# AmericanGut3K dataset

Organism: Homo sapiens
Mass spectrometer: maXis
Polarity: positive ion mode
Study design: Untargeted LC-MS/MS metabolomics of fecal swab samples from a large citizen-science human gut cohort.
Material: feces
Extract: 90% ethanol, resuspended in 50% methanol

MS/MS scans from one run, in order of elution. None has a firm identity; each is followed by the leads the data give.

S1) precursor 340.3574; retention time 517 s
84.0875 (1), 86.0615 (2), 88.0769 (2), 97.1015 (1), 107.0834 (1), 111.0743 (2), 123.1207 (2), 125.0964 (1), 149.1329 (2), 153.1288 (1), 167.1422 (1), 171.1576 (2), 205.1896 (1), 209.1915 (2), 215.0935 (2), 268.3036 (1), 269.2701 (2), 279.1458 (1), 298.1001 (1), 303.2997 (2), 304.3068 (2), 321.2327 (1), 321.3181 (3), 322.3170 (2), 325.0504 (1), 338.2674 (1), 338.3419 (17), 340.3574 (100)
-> Best ion formula, uncertain: C22H46NO+.

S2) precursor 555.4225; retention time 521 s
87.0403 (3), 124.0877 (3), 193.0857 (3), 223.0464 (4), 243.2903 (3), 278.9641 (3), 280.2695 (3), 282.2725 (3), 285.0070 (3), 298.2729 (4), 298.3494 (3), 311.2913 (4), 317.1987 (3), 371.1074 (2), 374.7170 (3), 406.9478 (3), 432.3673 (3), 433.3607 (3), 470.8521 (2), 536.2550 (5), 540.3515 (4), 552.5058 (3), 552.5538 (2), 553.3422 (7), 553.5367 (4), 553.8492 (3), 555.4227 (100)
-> Composition C30H60NaO7+; not identified further. A better scan would help confirm this.

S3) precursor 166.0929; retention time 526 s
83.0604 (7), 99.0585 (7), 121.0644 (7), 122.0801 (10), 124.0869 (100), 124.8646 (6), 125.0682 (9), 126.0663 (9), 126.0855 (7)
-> Fragments with one fitting formula: 122.0801 C4H12NO3+. No confident formula. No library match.

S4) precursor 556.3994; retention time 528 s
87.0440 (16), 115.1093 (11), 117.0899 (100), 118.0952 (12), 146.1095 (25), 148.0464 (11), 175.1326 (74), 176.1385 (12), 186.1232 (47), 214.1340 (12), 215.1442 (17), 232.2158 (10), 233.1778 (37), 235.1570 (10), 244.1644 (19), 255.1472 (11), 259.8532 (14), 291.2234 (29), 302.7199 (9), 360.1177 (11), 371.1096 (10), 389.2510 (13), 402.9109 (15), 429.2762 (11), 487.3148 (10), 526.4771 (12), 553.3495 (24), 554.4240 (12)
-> Best ion formula, uncertain: C34H54NO5+. A better scan would help confirm this.

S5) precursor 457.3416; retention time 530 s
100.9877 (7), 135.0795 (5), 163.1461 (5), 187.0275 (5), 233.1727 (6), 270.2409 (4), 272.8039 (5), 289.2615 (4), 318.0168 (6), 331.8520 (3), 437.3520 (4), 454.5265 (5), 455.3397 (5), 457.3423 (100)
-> Best ion formula, uncertain: C28H45N2O3+. A better scan would help confirm this.

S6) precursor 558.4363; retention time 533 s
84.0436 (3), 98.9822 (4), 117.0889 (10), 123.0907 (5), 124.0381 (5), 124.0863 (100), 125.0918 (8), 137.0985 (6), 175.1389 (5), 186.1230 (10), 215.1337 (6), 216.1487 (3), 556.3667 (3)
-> Fragments with one fitting formula: 124.0863 C6H10N3+, 123.0907 C7H11N2+. No confident formula. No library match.

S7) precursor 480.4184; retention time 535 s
98.9836 (100, H4O4P+), 99.1170 (3), 100.1191 (4), 100.9856 (8), 116.9953 (6), 133.0853 (4), 149.1347 (3), 151.1107 (5, C10H15O+), 177.8970 (7), 197.2013 (4), 253.0348 (5), 267.1703 (19, C12H28O4P+), 268.1710 (4), 337.0942 (4), 365.1776 (4), 366.1801 (4), 369.2429 (3), 393.2192 (3), 398.1709 (3), 408.1562 (5), 421.2410 (4), 421.3583 (5), 432.3666 (4), 435.0746 (4), 435.3091 (3), 435.3616 (7, C24H52O4P+ (C2H7N lost)), 436.3666 (9), 477.8540 (3)
-> C26H59NO4P+; most likely C26H55O4P as [M+NH4]+. No structure assigned. A better scan would help confirm this.
Candidates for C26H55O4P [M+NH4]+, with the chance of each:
- didodecyl ethyl phosphate, CCCCCCCCCCCCOP(=O)(OCC)OCCCCCCCCCCCC, p=0.26
- not listed, p=0.74

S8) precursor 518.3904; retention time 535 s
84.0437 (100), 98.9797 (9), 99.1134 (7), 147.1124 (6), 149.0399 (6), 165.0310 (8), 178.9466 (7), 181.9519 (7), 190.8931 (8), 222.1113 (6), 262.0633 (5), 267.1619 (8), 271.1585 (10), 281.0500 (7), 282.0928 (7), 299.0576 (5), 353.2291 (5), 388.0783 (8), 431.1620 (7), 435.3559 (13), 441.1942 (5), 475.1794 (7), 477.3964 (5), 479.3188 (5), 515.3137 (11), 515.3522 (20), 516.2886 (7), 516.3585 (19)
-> Fragments with one fitting formula: 147.1124 C6H15N2O2+, 84.0437 C4H6NO+. Commonly read as 84.0437 (glutamate or glutamine fragment), though other structures fit. No confident formula. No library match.

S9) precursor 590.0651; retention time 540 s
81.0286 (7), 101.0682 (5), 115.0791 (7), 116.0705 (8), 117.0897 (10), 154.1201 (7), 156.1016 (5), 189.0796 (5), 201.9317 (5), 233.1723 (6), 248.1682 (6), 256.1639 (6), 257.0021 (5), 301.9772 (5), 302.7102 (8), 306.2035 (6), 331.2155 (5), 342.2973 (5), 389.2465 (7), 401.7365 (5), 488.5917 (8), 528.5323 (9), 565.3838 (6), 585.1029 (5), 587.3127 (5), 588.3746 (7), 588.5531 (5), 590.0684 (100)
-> Reads as inorganic or metal-containing ion. A better scan would help confirm this.

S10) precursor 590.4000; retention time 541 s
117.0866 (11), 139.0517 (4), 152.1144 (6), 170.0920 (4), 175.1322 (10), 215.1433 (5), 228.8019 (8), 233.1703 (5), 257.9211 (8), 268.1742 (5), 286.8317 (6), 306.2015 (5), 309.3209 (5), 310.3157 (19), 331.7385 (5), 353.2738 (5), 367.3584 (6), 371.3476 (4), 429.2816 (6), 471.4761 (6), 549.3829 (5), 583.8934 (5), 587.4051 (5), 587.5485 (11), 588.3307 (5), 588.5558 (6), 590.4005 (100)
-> Best ion formula, uncertain: C32H57NNaO7+. This ion alone may not settle the call.

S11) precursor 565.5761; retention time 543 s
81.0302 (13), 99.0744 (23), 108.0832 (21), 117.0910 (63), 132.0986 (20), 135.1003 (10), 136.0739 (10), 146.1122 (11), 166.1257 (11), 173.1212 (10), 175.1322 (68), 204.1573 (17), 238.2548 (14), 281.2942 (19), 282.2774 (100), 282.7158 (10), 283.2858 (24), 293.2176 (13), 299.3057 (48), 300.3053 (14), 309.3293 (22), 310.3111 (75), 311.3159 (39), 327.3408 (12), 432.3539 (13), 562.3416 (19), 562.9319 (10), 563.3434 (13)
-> Fragments with one fitting formula: 135.1003 C6H15O3+, 117.0910 C6H13O2+. No confident formula. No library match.

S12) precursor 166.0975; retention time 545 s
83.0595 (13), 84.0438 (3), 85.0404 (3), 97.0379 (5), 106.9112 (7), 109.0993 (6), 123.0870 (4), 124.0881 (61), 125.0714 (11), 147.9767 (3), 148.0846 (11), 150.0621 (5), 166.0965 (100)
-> C8H12N3O+; most likely C8H11N3O as [M+H]+. No structure assigned.

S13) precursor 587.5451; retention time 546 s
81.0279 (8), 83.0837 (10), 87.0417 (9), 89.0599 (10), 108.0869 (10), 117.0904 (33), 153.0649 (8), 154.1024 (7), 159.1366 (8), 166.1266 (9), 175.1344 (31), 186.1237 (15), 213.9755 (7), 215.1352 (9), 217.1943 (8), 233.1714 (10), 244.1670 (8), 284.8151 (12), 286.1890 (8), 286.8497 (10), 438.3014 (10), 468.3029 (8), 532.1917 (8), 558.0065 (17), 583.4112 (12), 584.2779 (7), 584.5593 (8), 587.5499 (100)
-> Best ion formula, uncertain: C36H72N2NaO2+. This ion alone may not settle the call.

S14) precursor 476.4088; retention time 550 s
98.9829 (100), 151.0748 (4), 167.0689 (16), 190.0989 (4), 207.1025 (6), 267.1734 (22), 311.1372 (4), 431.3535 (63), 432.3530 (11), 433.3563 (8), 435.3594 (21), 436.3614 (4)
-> Best ion formula, uncertain: C30H54NO3+. A better scan would help confirm this. Much of the strong signal is not assigned to this ion.

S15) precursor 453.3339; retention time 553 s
98.9825 (3), 187.0360 (57, C9H8NaO3+), 188.0393 (6), 205.0481 (2), 453.3328 (100, C28H46NaO3+ (precursor))
-> Best ion formula, uncertain: C28H46NaO3+.
Candidates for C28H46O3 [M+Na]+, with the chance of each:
- Cc1c(O)cc2c(c1C=O)OC(C)(CCCC(C)CCCC(C)CCCC(C)C)CC2, p=0.11
- Cc1cc(O)c(C=O)c2c1OC(C)(CCCC(C)CCCC(C)CCCC(C)C)CC2, p=0.10
- CC(=O)c1c(O)ccc2c1OC(C)(CCCC(C)CCCC(C)CCCC(C)C)CC2, p=0.06
- CC(=O)c1cc2c(cc1O)OC(C)(CCCC(C)CCCC(C)CCCC(C)C)CC2, p=0.04
- not listed, p=0.69

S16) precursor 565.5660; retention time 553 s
281.2934 (12, C18H37N2+), 282.2784 (88, C18H36NO+), 283.2834 (18), 299.3074 (20), 300.3113 (5), 309.3260 (11, C20H41N2+), 310.3109 (80, C20H40NO+), 311.3131 (19), 327.3365 (20, C20H43N2O+), 328.3399 (3), 565.5671 (100, C36H73N2O2+ (precursor))
-> Likely N-[2-(hexadecanoylamino)ethyl]octadecanamide, CCCCCCCCCCCCCCCCCC(=O)NCCNC(=O)CCCCCCCCCCCCCCC or a close isomer (C36H72N2O2, [M+H]+). Likely class: Fatty Acyls.
Candidates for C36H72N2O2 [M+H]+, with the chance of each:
- N-[2-(hexadecanoylamino)ethyl]octadecanamide, CCCCCCCCCCCCCCCCCC(=O)NCCNC(=O)CCCCCCCCCCCCCCC, p=0.73
- not listed, p=0.27

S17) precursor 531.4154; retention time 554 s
97.0848 (6), 98.9822 (9), 100.0728 (4), 101.0710 (100, C4H9N2O+), 102.0698 (5), 102.1273 (7, C6H16N+), 103.1232 (7, C5H15N2+), 126.0666 (4), 129.0514 (5), 168.0439 (3), 175.1288 (6), 194.1750 (5), 198.9097 (4), 226.9541 (5), 235.1299 (3), 282.2825 (4), 334.3257 (3), 342.7671 (3), 343.3181 (5, C21H43O3+), 363.1450 (4), 367.3705 (4), 419.2432 (3), 431.3495 (17, C28H47O3+), 475.2829 (3), 483.3977 (3), 528.5314 (6), 529.3128 (4), 529.3732 (4)
-> Best ion formula, uncertain: C32H55N2O4+.

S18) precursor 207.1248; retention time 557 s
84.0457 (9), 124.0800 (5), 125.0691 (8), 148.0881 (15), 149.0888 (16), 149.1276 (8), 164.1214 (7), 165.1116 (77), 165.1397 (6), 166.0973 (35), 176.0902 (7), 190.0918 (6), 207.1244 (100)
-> Best ion formula, uncertain: C10H15N4O+. A better scan would help confirm this.

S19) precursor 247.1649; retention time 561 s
80.9486 (6), 124.0861 (100, C6H10N3+), 125.0777 (19), 125.0956 (7), 130.0181 (9), 165.1108 (13), 165.1708 (8), 166.1021 (5), 171.0583 (9), 189.0811 (5), 190.0941 (5), 204.1254 (9), 230.1369 (9), 247.1628 (14)
-> Composition C12H19N6+; not identified further. A better scan would help confirm this.
